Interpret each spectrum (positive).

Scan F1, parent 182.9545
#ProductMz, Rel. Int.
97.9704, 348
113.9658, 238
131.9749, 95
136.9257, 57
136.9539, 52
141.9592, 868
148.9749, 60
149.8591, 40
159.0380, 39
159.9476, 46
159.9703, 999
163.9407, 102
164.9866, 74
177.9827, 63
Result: Likely inorganic or metal-containing ion. Elutes at 133 s.

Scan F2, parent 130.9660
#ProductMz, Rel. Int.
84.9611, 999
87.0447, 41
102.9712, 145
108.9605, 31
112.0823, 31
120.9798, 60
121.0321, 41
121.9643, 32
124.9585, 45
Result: Likely inorganic or metal-containing ion. This scan alone may not settle the call. Elutes at 133 s.

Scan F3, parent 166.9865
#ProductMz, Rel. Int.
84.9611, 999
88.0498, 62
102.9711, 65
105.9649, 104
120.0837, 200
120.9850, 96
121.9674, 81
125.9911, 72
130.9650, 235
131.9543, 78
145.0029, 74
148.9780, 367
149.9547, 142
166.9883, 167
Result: Likely inorganic or metal-containing ion. Elutes at 134 s.

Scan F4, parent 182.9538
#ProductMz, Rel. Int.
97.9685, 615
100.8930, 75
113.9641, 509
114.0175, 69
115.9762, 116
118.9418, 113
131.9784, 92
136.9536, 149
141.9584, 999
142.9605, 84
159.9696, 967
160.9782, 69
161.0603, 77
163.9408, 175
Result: Likely inorganic or metal-containing ion. Elutes at 134 s.

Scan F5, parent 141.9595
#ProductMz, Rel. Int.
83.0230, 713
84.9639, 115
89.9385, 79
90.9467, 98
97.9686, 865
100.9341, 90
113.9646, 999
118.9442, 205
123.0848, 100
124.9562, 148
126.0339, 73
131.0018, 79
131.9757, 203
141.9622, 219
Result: Likely inorganic or metal-containing ion. This scan alone may not settle the call. Elutes at 135 s.

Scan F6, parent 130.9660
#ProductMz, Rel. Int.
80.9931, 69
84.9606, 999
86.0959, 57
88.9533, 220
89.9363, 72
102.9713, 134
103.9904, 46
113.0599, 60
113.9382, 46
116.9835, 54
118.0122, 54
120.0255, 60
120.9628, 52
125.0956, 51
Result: Likely inorganic or metal-containing ion. This scan alone may not settle the call. Elutes at 135 s.

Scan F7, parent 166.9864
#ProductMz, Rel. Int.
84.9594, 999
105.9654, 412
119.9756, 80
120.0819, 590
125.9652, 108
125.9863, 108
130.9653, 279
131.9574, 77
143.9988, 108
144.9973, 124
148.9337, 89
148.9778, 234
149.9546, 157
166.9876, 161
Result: Likely inorganic or metal-containing ion. Elutes at 135 s.

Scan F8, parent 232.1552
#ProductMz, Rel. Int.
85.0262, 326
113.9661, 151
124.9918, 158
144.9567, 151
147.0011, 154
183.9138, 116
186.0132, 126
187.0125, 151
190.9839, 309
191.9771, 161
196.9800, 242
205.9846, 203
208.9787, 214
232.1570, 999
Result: Ion formula C11H22NO4+; adduct and structure open. This scan alone may not settle the call. Some main peaks are unassigned, so the spectrum may be mixed. Elutes at 132 s.

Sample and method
Sample origin: Mus musculus
MS platform: maXis 4G
Preparation in this study: Plasma extracted with the blood plasma SOP; analysed by untargeted LC-MS/MS on a maXis 4G QTOF.
Sample metadata: group: germ-free mouse
Title: Nobel twin study blood plasma
MassIVE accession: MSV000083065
